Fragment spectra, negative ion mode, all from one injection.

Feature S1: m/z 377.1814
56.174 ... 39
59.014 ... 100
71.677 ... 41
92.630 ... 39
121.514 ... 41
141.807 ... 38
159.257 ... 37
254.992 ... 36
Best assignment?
Best ion formula, uncertain: C17H29O9-. A better scan would help confirm this. Much of the strong signal is not assigned to this ion. The spectrum may be mixed. Elutes at 5.3 min. CE 30.

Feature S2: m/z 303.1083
59.014 ... 100 C2H3O2-
76.948 ... 30
86.963 ... 27
87.009 ... 33 C3H3O3-
288.869 ... 33
What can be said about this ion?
Best ion formula, uncertain: C13H19O8-. The spectrum may be mixed. Elutes at 5.3 min. CE 30.

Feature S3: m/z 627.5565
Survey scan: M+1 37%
113.061 ... 1
241.164 ... 1
269.208 ... 1
269.218 ... 1
269.249 ... 100 C17H33O2-
270.252 ... 7
Which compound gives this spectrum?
Best ion formula, uncertain: C38H75O6-. A better scan would help confirm this. Elutes at 5.3 min. CE 30.

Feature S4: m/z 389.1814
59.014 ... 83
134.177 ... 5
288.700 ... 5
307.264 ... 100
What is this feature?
Ion formula C18H29O9-; adduct and structure open. A better scan would help confirm this. Much of the strong signal is not assigned to this ion. The spectrum may be mixed. Elutes at 5.3 min. CE 30.

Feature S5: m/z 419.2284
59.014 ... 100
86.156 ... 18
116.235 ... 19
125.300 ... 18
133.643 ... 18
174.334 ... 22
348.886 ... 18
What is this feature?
Ion formula C20H35O9-; adduct and structure open. A better scan would help confirm this. Much of the strong signal is not assigned to this ion. The spectrum may be mixed. Elutes at 5.3 min. CE 30.

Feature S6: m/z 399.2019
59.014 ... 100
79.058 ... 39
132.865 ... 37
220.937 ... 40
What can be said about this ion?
Best ion formula, uncertain: C20H31O8-. Much of the strong signal is not assigned to this ion. The spectrum may be mixed. Elutes at 5.3 min. CE 30.

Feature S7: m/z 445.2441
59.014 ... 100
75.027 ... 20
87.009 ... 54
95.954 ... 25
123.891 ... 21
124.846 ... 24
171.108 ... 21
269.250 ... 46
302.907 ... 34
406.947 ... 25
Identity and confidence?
Best ion formula, uncertain: C22H37O9-. A better scan would help confirm this. The spectrum may be mixed. Elutes at 5.3 min. CE 30.

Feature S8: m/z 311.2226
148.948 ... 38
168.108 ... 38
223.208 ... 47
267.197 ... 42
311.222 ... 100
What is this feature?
Best ion formula, uncertain: C18H31O4-. A better scan would help confirm this. The spectrum may be mixed. Elutes at 5.3 min. CE 30.

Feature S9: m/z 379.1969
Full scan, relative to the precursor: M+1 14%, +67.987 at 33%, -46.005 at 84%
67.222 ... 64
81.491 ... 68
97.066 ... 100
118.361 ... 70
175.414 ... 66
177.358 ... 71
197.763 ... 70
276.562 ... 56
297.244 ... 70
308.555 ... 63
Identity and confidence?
Best ion formula, uncertain: C17H31O9-. Much of the strong signal is not assigned to this ion. Elutes at 5.3 min. CE 30.

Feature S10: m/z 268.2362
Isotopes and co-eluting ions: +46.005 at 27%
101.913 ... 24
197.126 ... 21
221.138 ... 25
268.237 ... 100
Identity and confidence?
Best ion formula, uncertain: C17H31O2-. The selected precursor is its M+1 isotope peak. Elutes at 5.3 min. CE 30.

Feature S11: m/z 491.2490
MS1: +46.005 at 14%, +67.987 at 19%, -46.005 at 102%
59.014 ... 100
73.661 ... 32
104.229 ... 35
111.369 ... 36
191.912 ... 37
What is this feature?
Best ion formula, uncertain: C23H39O11-. A better scan would help confirm this. Much of the strong signal is not assigned to this ion. Elutes at 5.2 min. CE 30.

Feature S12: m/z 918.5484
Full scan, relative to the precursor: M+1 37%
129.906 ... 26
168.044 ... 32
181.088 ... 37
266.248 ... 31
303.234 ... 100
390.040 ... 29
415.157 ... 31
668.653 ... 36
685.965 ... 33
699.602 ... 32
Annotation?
Tentatively the lipid PS 42:8 (C48H78NO10P, [M+CH3COO]-). Elutes at 5.3 min. CE 30.

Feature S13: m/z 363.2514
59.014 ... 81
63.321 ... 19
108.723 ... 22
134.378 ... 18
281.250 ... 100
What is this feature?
Best ion formula, uncertain: C20H36NaO4-. This ion alone may not settle the call. The spectrum may be mixed. Elutes at 5.2 min. CE 30.

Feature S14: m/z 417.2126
59.014 ... 100 C2H3O2-
What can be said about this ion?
Ion formula C20H33O9-; adduct and structure open. A better scan would help confirm this. The spectrum may be mixed. Elutes at 5.3 min. CE 30.

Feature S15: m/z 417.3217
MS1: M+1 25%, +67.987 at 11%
56.321 ... 3
59.014 ... 100 C2H3O2-
137.634 ... 3
189.518 ... 3
265.647 ... 3
294.493 ... 3
Which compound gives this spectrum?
Ion formula C23H45O6-; adduct and structure open. A better scan would help confirm this. Elutes at 5.3 min. CE 30.

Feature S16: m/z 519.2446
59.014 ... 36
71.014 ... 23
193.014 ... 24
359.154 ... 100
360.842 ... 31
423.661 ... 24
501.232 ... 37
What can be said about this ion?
Best ion formula, uncertain: C24H39O12-. This ion alone may not settle the call. The spectrum may be mixed. Elutes at 5.3 min. CE 30.

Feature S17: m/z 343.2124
58.783 ... 23
59.014 ... 100 C2H3O2-
88.001 ... 23
110.329 ... 22
What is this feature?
Ion formula C18H31O6-; adduct and structure open. A better scan would help confirm this. The spectrum may be mixed. Elutes at 5.2 min. CE 30.

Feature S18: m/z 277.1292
59.014 ... 100 C2H3O2-
124.993 ... 38
217.108 ... 57 C10H17O5- (loss of C2H4O2)
What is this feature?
Best ion formula, uncertain: C12H21O7-. The spectrum may be mixed. Elutes at 5.3 min. CE 30.

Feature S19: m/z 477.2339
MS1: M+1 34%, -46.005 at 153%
57.035 ... 21 C3H5O-
59.014 ... 100 C2H3O2-
96.021 ... 17 C5H4O2-•
135.128 ... 19
297.286 ... 18
Annotation?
Best ion formula, uncertain: C22H37O11-. A better scan would help confirm this. Elutes at 5.3 min. CE 30.

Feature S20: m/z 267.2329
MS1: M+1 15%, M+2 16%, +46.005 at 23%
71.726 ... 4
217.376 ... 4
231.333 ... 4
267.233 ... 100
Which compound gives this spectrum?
Ion formula C17H31O2-; adduct and structure open. A better scan would help confirm this. Elutes at 5.3 min. CE 30.

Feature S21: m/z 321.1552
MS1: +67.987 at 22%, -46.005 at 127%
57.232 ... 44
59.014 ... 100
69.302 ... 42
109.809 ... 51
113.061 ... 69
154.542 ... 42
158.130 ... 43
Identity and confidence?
Ion formula C14H25O8-; adduct and structure open. Elutes at 5.3 min. CE 30.

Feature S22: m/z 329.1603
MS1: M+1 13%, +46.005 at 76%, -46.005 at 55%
59.014 ... 91 C2H3O2-
87.009 ... 37 C3H3O3-
120.032 ... 17
143.072 ... 46 C7H11O3-
164.055 ... 16
206.916 ... 17
269.248 ... 100
329.161 ... 75 C16H25O7- (precursor)
What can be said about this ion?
Ion formula C16H25O7-; adduct and structure open. A better scan would help confirm this. Elutes at 5.3 min. CE 30.

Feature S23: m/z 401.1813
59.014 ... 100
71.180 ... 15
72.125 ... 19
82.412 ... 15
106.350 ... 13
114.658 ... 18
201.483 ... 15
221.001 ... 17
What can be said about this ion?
Ion formula C19H29O9-; adduct and structure open. A better scan would help confirm this. Much of the strong signal is not assigned to this ion. The spectrum may be mixed. Elutes at 5.3 min. CE 30.

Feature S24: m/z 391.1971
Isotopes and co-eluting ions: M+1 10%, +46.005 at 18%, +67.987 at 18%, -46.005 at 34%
54.405 ... 24
59.014 ... 100 C2H3O2-
72.500 ... 30
257.260 ... 27
Which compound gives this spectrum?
Ion formula C18H31O9-; adduct and structure open. A better scan would help confirm this. Elutes at 5.3 min. CE 30.

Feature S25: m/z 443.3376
59.014 ... 100 C2H3O2-
64.092 ... 16
134.054 ... 16
What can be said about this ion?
Best ion formula, uncertain: C25H47O6-. A better scan would help confirm this. The spectrum may be mixed. Elutes at 5.3 min. CE 30.

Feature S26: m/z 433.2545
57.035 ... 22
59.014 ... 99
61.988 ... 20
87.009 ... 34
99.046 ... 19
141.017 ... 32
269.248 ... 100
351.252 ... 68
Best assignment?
No annotation. The spectrum may be mixed. Elutes at 5.3 min. CE 30.

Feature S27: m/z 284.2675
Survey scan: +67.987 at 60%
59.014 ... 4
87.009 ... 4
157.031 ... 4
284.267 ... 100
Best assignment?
Best ion formula, uncertain: C18H35O2-. The selected precursor is its M+1 isotope peak. Elutes at 5.3 min. CE 30.

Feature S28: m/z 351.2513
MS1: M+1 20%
59.014 ... 10 C2H3O2-
154.030 ... 2
269.218 ... 2
269.248 ... 100 C17H33O2- (loss of C2H3NaO2)
269.286 ... 4
351.252 ... 18 C19H36NaO4- (precursor)
Annotation?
Likely formula C18H36O2 ([M-H+HCOONa]-, ion C19H36NaO4-). This ion alone may not settle the call. Elutes at 5.3 min. CE 30.

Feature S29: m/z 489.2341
59.014 ... 100 C2H3O2-
87.009 ... 45 C3H3O3-
97.066 ... 42 C6H9O-
113.061 ... 35 C6H9O2-
135.081 ... 35 C9H11O-
Which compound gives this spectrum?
Best ion formula, uncertain: C23H37O11-. The spectrum may be mixed. Elutes at 5.3 min. CE 30.

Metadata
Sample origin: Caenorhabditis elegans
MS platform: Thermo Orbitrap ID-X Tribrid
Sample metadata: time: day 1 adult; medium: NGM plates with OP50, 51 mM NaCl; material: whole worms (day 1 adults); genotype: wild type; method: negative mode lipidomics, C18; sample source: C.Elegans tissue
Study: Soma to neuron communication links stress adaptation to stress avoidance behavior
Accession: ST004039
